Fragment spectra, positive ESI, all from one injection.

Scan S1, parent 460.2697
strong (>30%): 119.086 [C9H11+] 415.214 [C24H31O6+] 460.271 [C26H38NO6+ (precursor)]
medium (5-30%): 135.081 [C9H11O+] 281.139 [C15H21O5+] 443.207
Best ion formula, uncertain: C26H38NO6+. Confidence 0.59. Retention time: 0.8 min.

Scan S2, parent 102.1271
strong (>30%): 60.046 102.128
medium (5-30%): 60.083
Best ion formula, uncertain: C6H16N+. Retention time: 1.0 min.

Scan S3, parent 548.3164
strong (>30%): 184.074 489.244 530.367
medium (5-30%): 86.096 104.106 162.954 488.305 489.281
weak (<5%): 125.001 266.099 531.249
Small ions: 104.106 C5H14NO+, 86.096 C5H12N+. Retention time: 1.8 min.

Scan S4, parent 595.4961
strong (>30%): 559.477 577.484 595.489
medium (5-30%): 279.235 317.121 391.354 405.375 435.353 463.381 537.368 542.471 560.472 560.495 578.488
Best ion formula, uncertain: C36H67O6+. Another ion of the same compound would help confirm this. Retention time: 2.2 min.

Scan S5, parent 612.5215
strong (>30%): 559.473 [C36H63O4+] 577.482 [C36H65O5+] 595.496 [C36H67O6+]
medium (5-30%): 279.233 [C18H31O2+] 391.359 [C26H47O2+] 405.375 435.348 525.375 612.521 [C36H70NO6+ (precursor)]
weak (<5%): 375.366 421.369 449.270 541.468 552.441
Likely formula C36H66O6 ([M+NH4]+, ion C36H70NO6+). Confidence 0.85. Retention time: 2.3 min.

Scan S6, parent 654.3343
strong (>30%): 581.244 [C29H43O8P2+] 637.307 [C33H51O8P2+]
medium (5-30%): 337.025 393.088 525.182 [C25H35O8P2+] 639.342 654.334 [C33H54NO8P2+ (precursor)]
weak (<5%): 469.120 [C21H27O8P2+] 638.966
Tentatively CC(C)(C)c1ccc(OP2(=O)OCC3(CO2)COP(=O)(Oc2ccc(C(C)(C)C)cc2C(C)(C)C)OC3)c(C(C)(C)C)c1 (C33H50O8P2, [M+NH4]+). Confidence 0.63. Retention time: 2.6 min.
Structure candidates for C33H50O8P2 [M+NH4]+, most likely first: CC(C)(C)c1ccc(OP2(=O)OCC3(CO2)COP(=O)(Oc2ccc(C(C)(C)C)cc2C(C)(C)C)OC3)c(C(C)(C)C)c1: 63%; something else: 37%

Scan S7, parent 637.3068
strong (>30%): 581.245 [C29H43O8P2+] 637.308 [C33H51O8P2+ (precursor)]
medium (5-30%): 337.024 393.087 [C15H23O8P2+] 525.183 [C25H35O8P2+]
weak (<5%): 469.116 [C21H27O8P2+]
Best ion formula, uncertain: C33H51O8P2+. Another ion of the same compound would help confirm this. Confidence 0.71. Retention time: 2.7 min.

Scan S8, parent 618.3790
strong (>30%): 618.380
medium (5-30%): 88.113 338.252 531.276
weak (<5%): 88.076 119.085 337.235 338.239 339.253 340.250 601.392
Small ions: 119.085 C9H11+, 88.076 C4H10NO+. Retention time: 3.0 min.

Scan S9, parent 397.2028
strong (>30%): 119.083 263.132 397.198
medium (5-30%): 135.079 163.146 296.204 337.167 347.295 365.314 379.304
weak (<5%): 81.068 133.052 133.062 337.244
Best ion formula, uncertain: C24H29O5+. A better scan would help confirm this. Retention time: 3.0 min.

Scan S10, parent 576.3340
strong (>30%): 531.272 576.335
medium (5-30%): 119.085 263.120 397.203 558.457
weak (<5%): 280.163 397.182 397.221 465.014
Neutral losses: C2H7N to 531.272. Small ions: 119.085 C9H11+. Retention time: 3.0 min.

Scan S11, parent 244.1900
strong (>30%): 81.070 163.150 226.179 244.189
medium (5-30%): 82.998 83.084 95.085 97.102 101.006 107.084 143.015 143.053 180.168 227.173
Likely formula C13H25NO3 ([M+H]+, ion C13H26NO3+). Retention time: 3.0 min.

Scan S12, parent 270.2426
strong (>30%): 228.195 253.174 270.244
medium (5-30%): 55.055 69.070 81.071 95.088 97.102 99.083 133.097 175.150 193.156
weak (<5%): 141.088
Neutral losses: C3H6 to 228.195. Small ions: 97.102 C7H13+, 81.071 C6H9+, 69.070 C5H9+, 55.055 C4H7+. Retention time: 3.1 min.

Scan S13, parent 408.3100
strong (>30%): 149.023 [C8H5O3+] 221.174 [C11H25O4+] 250.178 266.173 [C15H24NO3+] 391.286 [C24H39O4+] 408.310 [C24H42NO4+ (precursor)]
medium (5-30%): 81.019 [CH5O4+] 164.104 167.034 [C8H7O4+] 178.119 206.151 220.166 294.166 362.305 [C23H40NO2+]
Best ion formula, uncertain: C24H42NO4+. A better scan would help confirm this. Confidence 0.83. Retention time: 3.3 min.

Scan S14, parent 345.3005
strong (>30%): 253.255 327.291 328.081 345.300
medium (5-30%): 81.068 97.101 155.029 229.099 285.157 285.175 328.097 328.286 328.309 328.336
Tentatively the lipid MG 17:0 (C20H40O4, [M+H]+). Retention time: 3.3 min.

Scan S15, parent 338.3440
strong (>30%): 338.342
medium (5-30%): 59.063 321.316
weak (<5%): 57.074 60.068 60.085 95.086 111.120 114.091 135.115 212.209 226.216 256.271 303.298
The ion is C22H44NO+. A better scan would help confirm this. Retention time: 3.7 min.

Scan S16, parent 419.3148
strong (>30%): 149.023 [C8H5O3+] 419.317 [C26H43O4+ (precursor)]
medium (5-30%): 71.086 [C5H11+] 85.100 127.148 [C9H19+] 275.163 [C17H23O3+] 293.173 [C17H25O4+]
weak (<5%): 57.071 [C4H9+] 167.033 [C8H7O4+] 384.329 402.331 402.360
[M+H]+ of C26H42O4; probably Diisononyl phthalate, CC(C)CCCCCCOC(=O)c1ccccc1C(=O)OCCCCCCC(C)C or a near isomer. Class: Benzene and substituted derivatives. Confidence 0.76. Retention time: 4.2 min.
Structure candidates for C26H42O4 [M+H]+, most likely first: Diisononyl phthalate, CC(C)CCCCCCOC(=O)c1ccccc1C(=O)OCCCCCCC(C)C: 76%; Bis(3,5,5-trimethylhexyl) phthalate, CC(CCOC(=O)c1ccccc1C(=O)OCCC(C)CC(C)(C)C)CC(C)(C)C: 8%; something else: 16%

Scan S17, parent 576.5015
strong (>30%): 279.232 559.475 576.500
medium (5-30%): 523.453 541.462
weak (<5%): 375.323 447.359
Likely formula C36H62O4 ([M+NH4]+, ion C36H66NO4+). Retention time: 4.2 min.

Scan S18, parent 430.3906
strong (>30%): 430.387 [C25H52NO4+ (precursor)]
medium (5-30%): 174.146 297.276 [C19H37O2+] 395.350 [C25H47O3+] 395.372 413.364 [C25H49O4+]
weak (<5%): 59.065 129.054 [C6H9O3+] 165.089 323.304 353.339 [C23H45O2+] 363.324 [C24H43O2+] 381.328 381.364
The ion is C25H52NO4+. Class: Fatty Acyls. A better scan would help confirm this. Confidence 0.91. Retention time: 4.3 min.

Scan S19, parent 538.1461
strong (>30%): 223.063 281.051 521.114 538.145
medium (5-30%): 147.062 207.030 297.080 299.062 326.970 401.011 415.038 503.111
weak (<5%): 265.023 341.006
Reads as siloxane background ion. Confidence 0.95. Retention time: 4.7 min.

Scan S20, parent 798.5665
strong (>30%): 780.553 [C44H79NO8P+] 798.565 [C44H81NO9P+ (precursor)]
medium (5-30%): 184.072 [C5H15NO4P+]
Best ion formula, uncertain: C44H81NO9P+. Confidence 0.53. Retention time: 4.7 min.

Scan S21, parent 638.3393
strong (>30%): 509.186 [C25H35O7P2+] 621.311 [C33H51O7P2+]
medium (5-30%): 279.115 335.178 453.123 [C21H27O7P2+] 565.249 [C29H43O7P2+] 638.338 [C33H54NO7P2+ (precursor)]
weak (<5%): 223.051 [C11H12O3P+] 271.205 [C19H27O+]
Best ion formula, uncertain: C33H54NO7P2+. Confidence 0.59. Retention time: 4.8 min.
Structure candidates for C33H50O7P2 [M+NH4]+, most likely first: CC(C)(C)c1ccc(OP2OCC3(CO2)COP(=O)(Oc2ccc(C(C)(C)C)cc2C(C)(C)C)OC3)c(C(C)(C)C)c1: 39%; something else: 61%

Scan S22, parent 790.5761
strong (>30%): 790.577 [C46H81NO7P+ (precursor)]
medium (5-30%): 184.073 [C5H15NO4P+] 649.522 [C43H69O4+]
weak (<5%): 550.333
Likely the lipid PC O-38:7 (C46H80NO7P, [M+H]+). Confidence 0.86. Retention time: 6.4 min.

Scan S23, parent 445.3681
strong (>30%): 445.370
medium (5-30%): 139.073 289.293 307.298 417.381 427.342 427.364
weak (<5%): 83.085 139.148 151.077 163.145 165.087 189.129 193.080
Best ion formula, uncertain: C29H49O3+. The call may need more than this one scan. Retention time: 6.8 min.

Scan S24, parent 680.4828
strong (>30%): 607.392 [C38H56O4P+] 663.455 [C42H64O4P+]
medium (5-30%): 439.204 [C26H32O4P+] 495.267 [C30H40O4P+] 551.330 [C34H48O4P+] 680.483 [C42H67NO4P+ (precursor)]
Tentatively Tris(2,4-di-tert-butylphenyl)phosphate, CC(C)(C)c1ccc(OP(=O)(Oc2ccc(C(C)(C)C)cc2C(C)(C)C)Oc2ccc(C(C)(C)C)cc2C(C)(C)C)c(C(C)(C)C)c1 (C42H63O4P, [M+NH4]+). Class: Organic phosphoric acids and derivatives. Confidence 0.59. Retention time: 7.6 min.
Structure candidates for C42H63O4P [M+NH4]+, most likely first: Tris(2,4-di-tert-butylphenyl)phosphate, CC(C)(C)c1ccc(OP(=O)(Oc2ccc(C(C)(C)C)cc2C(C)(C)C)Oc2ccc(C(C)(C)C)cc2C(C)(C)C)c(C(C)(C)C)c1: 59%; tris(3,5-ditert-butylphenyl) phosphate, CC(C)(C)c1cc(OP(=O)(Oc2cc(C(C)(C)C)cc(C(C)(C)C)c2)Oc2cc(C(C)(C)C)cc(C(C)(C)C)c2)cc(C(C)(C)C)c1: 4%; something else: 37%

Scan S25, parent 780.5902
strong (>30%): 780.589 [C45H83NO7P+ (precursor)]
medium (5-30%): 389.306 [C25H41O3+] 392.295 [C27H38NO+] 639.577
weak (<5%): 512.321 762.580
Tentatively the lipid PE O-40:5 (C45H82NO7P, [M+H]+). Confidence 0.52. Retention time: 7.6 min.

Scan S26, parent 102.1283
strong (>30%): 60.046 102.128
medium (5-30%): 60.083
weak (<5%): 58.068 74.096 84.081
Best ion formula, uncertain: C6H16N+. Retention time: 7.9 min.

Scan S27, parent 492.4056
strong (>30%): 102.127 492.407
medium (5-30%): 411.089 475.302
Best ion formula, uncertain: C30H54NO4+. A better scan would help confirm this. Confidence 0.80. Retention time: 8.3 min.

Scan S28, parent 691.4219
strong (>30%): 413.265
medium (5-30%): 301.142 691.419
Best ion formula, uncertain: C40H60NaO8+. A better scan would help confirm this. Confidence 0.51. Retention time: 8.3 min.

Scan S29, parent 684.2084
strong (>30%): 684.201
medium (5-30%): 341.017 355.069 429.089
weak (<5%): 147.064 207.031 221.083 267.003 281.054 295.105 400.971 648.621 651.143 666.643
Reads as siloxane background ion. Confidence 0.95. Retention time: 8.4 min.

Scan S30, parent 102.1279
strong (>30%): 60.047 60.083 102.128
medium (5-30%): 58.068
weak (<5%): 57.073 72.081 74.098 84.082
Best ion formula, uncertain: C6H16N+. Retention time: 11.1 min.

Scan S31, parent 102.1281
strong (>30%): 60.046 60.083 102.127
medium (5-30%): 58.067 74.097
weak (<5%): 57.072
Best ion formula, uncertain: C6H16N+. Retention time: 11.6 min.

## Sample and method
Sample metadata: method: positive mode QTOF lipidomics; run type: pooled QC
Dataset: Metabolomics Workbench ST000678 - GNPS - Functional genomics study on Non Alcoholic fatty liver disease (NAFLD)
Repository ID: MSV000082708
